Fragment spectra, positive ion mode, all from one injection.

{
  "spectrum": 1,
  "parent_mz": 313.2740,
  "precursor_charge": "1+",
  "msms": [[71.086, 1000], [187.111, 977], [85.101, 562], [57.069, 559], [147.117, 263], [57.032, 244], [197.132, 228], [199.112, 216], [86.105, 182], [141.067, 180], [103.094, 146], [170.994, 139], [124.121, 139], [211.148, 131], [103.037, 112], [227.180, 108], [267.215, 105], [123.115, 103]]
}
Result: The ion is C19H37O3+. RT = 364 s

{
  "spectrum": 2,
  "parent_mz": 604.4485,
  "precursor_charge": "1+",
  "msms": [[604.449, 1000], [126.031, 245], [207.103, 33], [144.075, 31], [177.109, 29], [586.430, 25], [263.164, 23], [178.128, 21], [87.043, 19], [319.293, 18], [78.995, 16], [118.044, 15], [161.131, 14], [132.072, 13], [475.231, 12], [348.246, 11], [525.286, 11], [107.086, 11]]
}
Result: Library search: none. No formula scored well. Small ions: 161.131 C12H17+, 87.043 C4H7O2+. RT = 365 s

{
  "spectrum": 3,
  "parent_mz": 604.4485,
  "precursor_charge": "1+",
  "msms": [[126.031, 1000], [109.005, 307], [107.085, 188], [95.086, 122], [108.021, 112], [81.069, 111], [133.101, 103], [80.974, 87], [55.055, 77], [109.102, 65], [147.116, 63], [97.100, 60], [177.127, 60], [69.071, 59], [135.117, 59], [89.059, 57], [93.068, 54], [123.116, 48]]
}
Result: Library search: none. Tentative formulas, best first: C36H63NO4P+ (score 0.15, explains 82%). Small ions: 147.116 C11H15+, 135.117 C10H15+, 133.101 C10H13+, 107.085 C8H11+, 95.086 C7H11+, 89.059 C4H9O2+, 81.069 C6H9+, 55.055 C4H7+. RT = 365 s

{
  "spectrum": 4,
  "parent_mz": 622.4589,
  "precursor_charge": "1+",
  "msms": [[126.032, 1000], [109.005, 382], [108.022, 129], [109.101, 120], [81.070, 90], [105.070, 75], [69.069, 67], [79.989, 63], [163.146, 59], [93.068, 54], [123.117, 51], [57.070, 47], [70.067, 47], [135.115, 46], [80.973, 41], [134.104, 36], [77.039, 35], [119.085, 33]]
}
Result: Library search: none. No formula scored well. Small ions: 123.117 C9H15+, 109.101 C8H13+, 105.070 C8H9+, 81.070 C6H9+. RT = 365 s

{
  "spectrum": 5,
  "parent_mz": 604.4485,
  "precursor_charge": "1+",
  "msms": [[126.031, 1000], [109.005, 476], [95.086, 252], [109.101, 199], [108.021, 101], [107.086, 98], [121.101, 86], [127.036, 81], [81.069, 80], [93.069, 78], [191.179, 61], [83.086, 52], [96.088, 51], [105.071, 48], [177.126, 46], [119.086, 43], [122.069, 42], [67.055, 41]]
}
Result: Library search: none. No formula scored well. Small ions: 121.101 C9H13+, 109.101 C8H13+, 107.086 C8H11+, 95.086 C7H11+, 93.069 C7H9+, 83.086 C6H11+, 81.069 C6H9+. RT = 366 s

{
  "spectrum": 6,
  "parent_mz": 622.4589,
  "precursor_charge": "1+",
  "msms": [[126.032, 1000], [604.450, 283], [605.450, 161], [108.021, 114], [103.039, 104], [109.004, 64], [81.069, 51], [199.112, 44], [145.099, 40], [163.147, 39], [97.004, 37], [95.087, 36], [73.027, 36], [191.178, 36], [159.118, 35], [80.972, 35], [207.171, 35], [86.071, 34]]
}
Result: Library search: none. No formula scored well. Small ions: 103.039 C4H7O3+, 81.069 C6H9+. RT = 366 s

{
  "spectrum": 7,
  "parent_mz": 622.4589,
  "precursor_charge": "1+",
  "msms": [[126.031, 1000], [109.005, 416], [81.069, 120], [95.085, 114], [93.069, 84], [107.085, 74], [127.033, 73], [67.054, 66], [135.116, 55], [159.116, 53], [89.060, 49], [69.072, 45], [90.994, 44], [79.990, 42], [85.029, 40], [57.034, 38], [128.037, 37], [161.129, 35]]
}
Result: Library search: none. No formula scored well. Small ions: 159.116 C12H15+, 135.116 C10H15+, 107.085 C8H11+, 95.085 C7H11+, 93.069 C7H9+, 81.069 C6H9+, 67.054 C5H7+. RT = 366 s

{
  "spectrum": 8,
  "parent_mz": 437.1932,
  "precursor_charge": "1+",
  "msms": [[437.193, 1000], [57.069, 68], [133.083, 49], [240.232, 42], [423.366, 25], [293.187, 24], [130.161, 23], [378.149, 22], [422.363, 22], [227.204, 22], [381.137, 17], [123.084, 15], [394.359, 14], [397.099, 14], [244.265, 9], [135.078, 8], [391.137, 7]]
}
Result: Best ion formula, uncertain: C24H30NaO6+. This scan alone may not settle the call. RT = 366 s

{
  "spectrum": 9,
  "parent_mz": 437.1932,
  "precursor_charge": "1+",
  "msms": [[276.819, 1000], [57.071, 985, "C4H9+"], [138.016, 773], [225.152, 537], [231.103, 536], [376.200, 439, "C23H29NaO3+•"], [73.027, 406, "C3H5O2+"], [147.120, 238], [214.065, 215], [200.051, 180], [124.999, 170], [276.853, 63], [89.059, 43]]
}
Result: Best ion formula, uncertain: C24H30NaO6+. This scan alone may not settle the call. RT = 366 s

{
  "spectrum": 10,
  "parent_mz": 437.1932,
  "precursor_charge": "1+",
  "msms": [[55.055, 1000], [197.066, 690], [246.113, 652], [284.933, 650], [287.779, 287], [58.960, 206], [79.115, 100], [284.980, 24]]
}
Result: Best ion formula, uncertain: C24H30NaO6+. This scan alone may not settle the call. Much of the strong signal is not assigned to this ion. RT = 367 s

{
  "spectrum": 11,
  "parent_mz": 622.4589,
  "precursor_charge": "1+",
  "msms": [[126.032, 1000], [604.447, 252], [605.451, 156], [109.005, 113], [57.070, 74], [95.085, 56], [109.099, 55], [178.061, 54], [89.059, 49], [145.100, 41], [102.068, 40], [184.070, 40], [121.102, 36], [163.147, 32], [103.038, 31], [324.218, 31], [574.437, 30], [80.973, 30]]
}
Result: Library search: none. No formula scored well. Precursor loses H2O to 604.447. Small ions: 95.085 C7H11+, 57.070 C4H9+. RT = 367 s

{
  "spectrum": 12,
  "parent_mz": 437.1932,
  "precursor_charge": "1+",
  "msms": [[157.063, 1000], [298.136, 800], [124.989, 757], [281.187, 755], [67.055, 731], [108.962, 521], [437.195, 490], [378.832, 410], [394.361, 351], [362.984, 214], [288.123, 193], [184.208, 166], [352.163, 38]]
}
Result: Best ion formula, uncertain: C24H30NaO6+. This scan alone may not settle the call. RT = 368 s

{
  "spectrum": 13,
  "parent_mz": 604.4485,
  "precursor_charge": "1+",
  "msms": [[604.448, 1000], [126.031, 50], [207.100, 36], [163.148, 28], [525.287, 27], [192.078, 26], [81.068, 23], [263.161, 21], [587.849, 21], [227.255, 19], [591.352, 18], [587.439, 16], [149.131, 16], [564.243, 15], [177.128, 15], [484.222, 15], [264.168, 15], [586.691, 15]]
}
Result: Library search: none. No formula scored well. Small ions: 163.148 C12H19+. RT = 368 s

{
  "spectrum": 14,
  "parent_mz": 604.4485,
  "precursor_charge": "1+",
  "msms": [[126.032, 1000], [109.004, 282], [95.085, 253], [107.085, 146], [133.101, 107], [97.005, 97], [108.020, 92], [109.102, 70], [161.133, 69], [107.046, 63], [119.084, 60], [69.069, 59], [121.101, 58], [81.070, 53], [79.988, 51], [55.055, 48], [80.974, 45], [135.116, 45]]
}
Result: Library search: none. No formula scored well. Small ions: 161.133 C12H17+, 133.101 C10H13+, 121.101 C9H13+, 107.085 C8H11+, 95.085 C7H11+, 81.070 C6H9+, 69.069 C5H9+. RT = 368 s

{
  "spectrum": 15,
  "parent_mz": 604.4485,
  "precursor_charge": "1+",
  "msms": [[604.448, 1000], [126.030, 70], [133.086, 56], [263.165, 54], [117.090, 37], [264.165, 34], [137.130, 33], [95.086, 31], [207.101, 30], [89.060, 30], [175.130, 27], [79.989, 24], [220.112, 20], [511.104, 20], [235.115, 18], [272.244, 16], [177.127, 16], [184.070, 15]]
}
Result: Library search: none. No formula scored well. Small ions: 133.086 C6H13O3+, 95.086 C7H11+, 89.060 C4H9O2+. Possible markers: 133.086 (polyethylene glycol unit), 89.060 (polyethylene glycol unit). RT = 371 s

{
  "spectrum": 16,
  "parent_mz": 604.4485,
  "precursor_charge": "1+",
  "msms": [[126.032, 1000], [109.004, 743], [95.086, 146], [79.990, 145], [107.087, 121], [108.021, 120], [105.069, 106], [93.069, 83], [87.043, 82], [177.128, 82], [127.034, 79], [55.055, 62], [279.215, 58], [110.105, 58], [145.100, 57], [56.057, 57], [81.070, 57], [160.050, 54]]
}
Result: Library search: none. No formula scored well. Small ions: 145.100 C11H13+, 105.069 C8H9+, 95.086 C7H11+, 93.069 C7H9+, 87.043 C4H7O2+, 81.070 C6H9+, 55.055 C4H7+. RT = 372 s

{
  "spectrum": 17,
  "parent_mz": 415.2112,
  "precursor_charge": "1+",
  "msms": [[119.085, 1000, "C9H11+"], [295.194, 899], [120.088, 161], [135.080, 105, "C9H11O+"], [296.195, 89], [129.053, 53, "C6H9O3+"], [205.156, 42], [339.218, 42], [116.052, 42], [112.992, 39], [136.083, 36], [397.425, 33], [133.064, 33], [345.265, 32], [81.070, 32], [369.230, 28], [99.044, 27], [137.020, 27]]
}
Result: C24H31O6+; most likely C24H30O6 as [M+H]+. No structure assigned. RT = 372 s.
Possible structures for C24H30O6 [M+H]+ (probability): 0.15 Austinoneol, C=C1C2(C)CC3=C(C)C4(C=CC(=O)OC4(C)C)CCC3(C)C1(C(=O)OC)C(=O)C2O | 0.03 CCc1ccc(C2OC3COC(c4ccc(CC)cc4)OC3C(C(O)CO)O2)cc1 | 0.82 something else

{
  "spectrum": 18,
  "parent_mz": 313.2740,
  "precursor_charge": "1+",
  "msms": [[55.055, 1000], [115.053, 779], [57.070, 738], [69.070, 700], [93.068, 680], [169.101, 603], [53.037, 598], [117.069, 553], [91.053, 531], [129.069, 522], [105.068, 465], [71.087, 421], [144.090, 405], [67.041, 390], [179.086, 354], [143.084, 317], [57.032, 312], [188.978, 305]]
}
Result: The ion is C19H37O3+. RT = 379 s

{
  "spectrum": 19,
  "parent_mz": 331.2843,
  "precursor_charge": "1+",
  "msms": [[55.054, 1000, "C4H7+"], [57.069, 961, "C4H9+"], [175.097, 445, "C8H15O4+"], [88.074, 431], [80.049, 355], [94.073, 346], [81.071, 275], [162.124, 242], [216.137, 212], [67.055, 206, "C5H7+"], [105.071, 158, "C8H9+"], [91.057, 135], [168.096, 128], [163.054, 112], [250.826, 111], [87.047, 68], [107.084, 68], [140.920, 57]]
}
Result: A weak lead: MG 16:0, C19H38O4, [M+H]+. This scan alone may not settle the call. RT = 379 s

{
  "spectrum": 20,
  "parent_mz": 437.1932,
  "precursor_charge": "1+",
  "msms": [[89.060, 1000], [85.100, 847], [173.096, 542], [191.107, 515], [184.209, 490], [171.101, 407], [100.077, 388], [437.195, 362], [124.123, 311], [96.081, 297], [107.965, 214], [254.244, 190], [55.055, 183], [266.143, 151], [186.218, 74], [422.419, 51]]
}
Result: Best ion formula, uncertain: C24H30NaO6+. This scan alone may not settle the call. RT = 380 s

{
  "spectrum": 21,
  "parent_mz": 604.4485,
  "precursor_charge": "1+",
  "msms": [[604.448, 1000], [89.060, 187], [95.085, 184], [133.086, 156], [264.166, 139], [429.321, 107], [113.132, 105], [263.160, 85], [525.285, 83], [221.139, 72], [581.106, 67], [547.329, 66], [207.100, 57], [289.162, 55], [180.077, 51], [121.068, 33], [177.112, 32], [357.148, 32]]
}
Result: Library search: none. No formula scored well. Small ions: 113.132 C8H17+, 95.085 C7H11+, 89.060 C4H9O2+. Possible markers: 89.060 (polyethylene glycol unit). RT = 380 s

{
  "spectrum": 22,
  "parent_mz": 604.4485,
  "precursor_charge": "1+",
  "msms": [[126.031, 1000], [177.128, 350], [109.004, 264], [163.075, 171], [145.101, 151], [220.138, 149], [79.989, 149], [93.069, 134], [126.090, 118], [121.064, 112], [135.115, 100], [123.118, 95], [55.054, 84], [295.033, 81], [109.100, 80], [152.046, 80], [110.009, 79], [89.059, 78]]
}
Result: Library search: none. No formula scored well. Small ions: 145.101 C11H13+, 89.059 C4H9O2+, 55.054 C4H7+. RT = 380 s

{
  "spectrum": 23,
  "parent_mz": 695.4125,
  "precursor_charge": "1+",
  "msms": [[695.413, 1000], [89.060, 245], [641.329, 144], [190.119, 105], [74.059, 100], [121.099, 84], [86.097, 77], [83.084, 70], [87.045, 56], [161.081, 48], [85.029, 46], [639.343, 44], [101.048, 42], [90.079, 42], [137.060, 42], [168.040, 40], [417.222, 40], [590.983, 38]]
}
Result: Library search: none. No formula scored well. Small ions: 168.040 C6H6N3O3+, 89.060 C4H9O2+, 87.045 C4H7O2+, 86.097 C5H12N+, 85.029 C4H5O2+. Possible markers: 89.060 (polyethylene glycol unit), 86.097 (leucine or isoleucine immonium). RT = 381 s

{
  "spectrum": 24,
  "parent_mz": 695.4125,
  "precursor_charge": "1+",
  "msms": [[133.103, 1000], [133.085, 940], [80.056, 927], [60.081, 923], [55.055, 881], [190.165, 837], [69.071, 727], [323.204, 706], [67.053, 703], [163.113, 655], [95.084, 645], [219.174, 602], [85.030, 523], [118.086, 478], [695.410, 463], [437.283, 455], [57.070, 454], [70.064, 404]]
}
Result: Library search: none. No formula scored well. Small ions: 118.086 C5H12NO2+, 67.053 C5H7+, 60.081 C3H10N+, 57.070 C4H9+, 55.055 C4H7+. RT = 381 s

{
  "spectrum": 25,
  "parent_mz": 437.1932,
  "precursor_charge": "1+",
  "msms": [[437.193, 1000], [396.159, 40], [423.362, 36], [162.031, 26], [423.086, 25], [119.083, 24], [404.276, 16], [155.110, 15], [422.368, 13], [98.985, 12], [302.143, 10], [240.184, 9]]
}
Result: Best ion formula, uncertain: C24H30NaO6+. This scan alone may not settle the call. RT = 381 s

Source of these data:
Source: Tunicata
MS platform: 6545 Q-TOF LC/MS
Preparation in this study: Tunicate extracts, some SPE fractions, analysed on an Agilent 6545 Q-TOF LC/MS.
Material: tunicate
Method: Agilent 6545 Q-TOF LC/MS
Dataset: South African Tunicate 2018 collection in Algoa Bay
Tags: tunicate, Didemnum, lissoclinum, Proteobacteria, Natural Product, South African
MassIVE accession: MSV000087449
